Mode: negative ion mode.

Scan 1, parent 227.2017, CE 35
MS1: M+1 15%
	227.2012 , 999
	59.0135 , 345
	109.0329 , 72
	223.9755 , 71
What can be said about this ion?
Ion C14H27O2-, likely [M-H]- of C14H28O2; structure open. Retention 341 s.
Ranked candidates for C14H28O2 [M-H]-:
0.25 Dodecyl acetate, CCCCCCCCCCCCOC(C)=O
0.04 dodecan-6-yl acetate, CCCCCCC(CCCCC)OC(C)=O
0.03 10-methylundecyl acetate, CC(=O)OCCCCCCCCCC(C)C
0.68 none of these
Assigned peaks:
59.0135: C2H3O2-
227.2012: C14H27O2- (precursor)

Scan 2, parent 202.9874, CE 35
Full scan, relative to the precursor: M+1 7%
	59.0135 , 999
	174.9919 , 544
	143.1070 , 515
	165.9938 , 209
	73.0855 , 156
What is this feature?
Neutral losses: CO to 174.9919. Formula: undetermined. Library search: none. Retention 342 s.

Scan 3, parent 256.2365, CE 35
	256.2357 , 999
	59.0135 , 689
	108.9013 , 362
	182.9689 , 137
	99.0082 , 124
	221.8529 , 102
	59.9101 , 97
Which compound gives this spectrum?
Ion formula C16H31O2-; adduct and structure open. What was isolated is the M+1 isotope of that ion. The spectrum may be mixed. Retention 341 s.

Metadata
Species: Vibrio cholerae
Acquired on: Thermo Fusion Orbitrap
Study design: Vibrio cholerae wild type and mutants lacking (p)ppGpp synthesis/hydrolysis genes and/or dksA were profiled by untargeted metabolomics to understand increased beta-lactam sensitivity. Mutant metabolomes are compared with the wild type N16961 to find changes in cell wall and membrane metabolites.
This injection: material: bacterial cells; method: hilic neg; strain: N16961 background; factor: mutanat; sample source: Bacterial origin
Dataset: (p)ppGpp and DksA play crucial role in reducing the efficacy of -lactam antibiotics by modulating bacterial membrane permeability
